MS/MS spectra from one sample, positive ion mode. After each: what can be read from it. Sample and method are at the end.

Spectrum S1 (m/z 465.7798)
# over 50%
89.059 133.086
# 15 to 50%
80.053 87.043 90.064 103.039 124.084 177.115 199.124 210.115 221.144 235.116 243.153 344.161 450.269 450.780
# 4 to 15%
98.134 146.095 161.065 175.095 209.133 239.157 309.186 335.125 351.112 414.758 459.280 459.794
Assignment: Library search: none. No formula scored well. Low-mass fragments fit 103.039 C4H7O3+, 89.059 C4H9O2+. Retention 202 s.

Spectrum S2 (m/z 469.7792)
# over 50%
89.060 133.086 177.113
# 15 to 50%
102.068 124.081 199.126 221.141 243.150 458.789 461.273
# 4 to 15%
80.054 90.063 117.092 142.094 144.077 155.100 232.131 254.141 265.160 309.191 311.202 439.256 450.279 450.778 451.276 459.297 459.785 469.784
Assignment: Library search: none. No formula scored well. Low-mass fragments fit 117.092 C6H13O2+, 89.060 C4H9O2+. Retention 202 s.

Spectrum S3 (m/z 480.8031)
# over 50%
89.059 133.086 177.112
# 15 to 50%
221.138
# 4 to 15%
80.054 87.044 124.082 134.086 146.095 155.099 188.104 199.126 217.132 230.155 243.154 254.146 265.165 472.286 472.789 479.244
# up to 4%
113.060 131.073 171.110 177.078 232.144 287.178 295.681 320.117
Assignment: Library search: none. No formula scored well. Low-mass fragments fit 89.059 C4H9O2+, 87.044 C4H7O2+. Retention 203 s.

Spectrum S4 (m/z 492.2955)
# over 50%
89.060 133.087
# 15 to 50%
177.112 188.106 210.116 232.132 472.289 480.806 481.305 483.281 483.782
# 4 to 15%
87.044 [C4H7O2+] 102.070 117.091 [C6H13O2+] 134.090 146.095 166.090 175.098 [C8H15O4+] 199.126 221.141 [C13H19NO2+•] 243.153 265.165 [C12H25O6+] 276.157 439.252 472.791 481.808 484.287 492.295 [C27H42NO7+ (precursor)]
Assignment: Ion formula probably C27H42NO7+. A better scan would help confirm this. Confidence 0.63. Retention 203 s.

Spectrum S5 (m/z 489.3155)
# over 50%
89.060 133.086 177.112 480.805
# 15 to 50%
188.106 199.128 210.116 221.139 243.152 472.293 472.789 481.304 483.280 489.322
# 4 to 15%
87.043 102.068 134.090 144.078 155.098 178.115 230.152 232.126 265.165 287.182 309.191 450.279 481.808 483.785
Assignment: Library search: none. No formula scored well. Low-mass fragments fit 89.060 C4H9O2+, 87.043 C4H7O2+. Retention 203 s.

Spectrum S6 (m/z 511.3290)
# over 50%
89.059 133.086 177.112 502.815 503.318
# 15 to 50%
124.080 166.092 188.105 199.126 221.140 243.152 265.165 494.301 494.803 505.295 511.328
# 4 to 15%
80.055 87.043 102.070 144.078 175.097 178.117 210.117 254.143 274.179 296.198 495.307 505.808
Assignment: Ion formula probably C28H47O8+. A better scan would help confirm this. Retention 204 s.

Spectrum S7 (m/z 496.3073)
# over 50%
89.060 133.086
# 15 to 50%
87.045 [C4H7O2+] 124.082 155.100 177.116 [C11H15NO+•] 199.126 494.273
# 4 to 15%
80.054 102.072 103.038 107.069 111.075 117.074 [C6H13S+] 117.092 [C6H13O2+] 131.068 135.085 [C6H15OS+] 147.064 195.098 195.124 [C8H19O5+] 219.118 [C17H15+] 221.140 239.145 [C17H19O+] 441.275 479.289 487.789 490.281 494.765
Assignment: Ion formula probably C27H46NO5S+. A better scan would help confirm this. Confidence 0.64. Retention 204 s.
Ranked candidates for C27H45NO5S [M+H]+: CC(C)CCCC(C)C1CCC2C3CC(=NO)C4=CC(OS(=O)(=O)O)CCC4(C)C3CCC12C, p=0.23; none of these, p=0.77

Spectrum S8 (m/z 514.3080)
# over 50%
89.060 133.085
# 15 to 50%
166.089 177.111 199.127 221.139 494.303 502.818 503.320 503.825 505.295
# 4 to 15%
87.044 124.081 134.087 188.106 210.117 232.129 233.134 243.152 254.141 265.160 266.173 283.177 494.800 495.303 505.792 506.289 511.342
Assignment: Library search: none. No formula scored well. Losses from the precursor: HF to 494.303. Low-mass fragments fit 89.060 C4H9O2+, 87.044 C4H7O2+. Retention 204 s.

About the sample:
Source: Homo sapiens
Acquired on: maXis impact HD
Method: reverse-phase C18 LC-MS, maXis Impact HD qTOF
Material: stool (fecal swab)
Extract: 90% ethanol-water
Data set: American Gut Phase 1 - Metabolomics
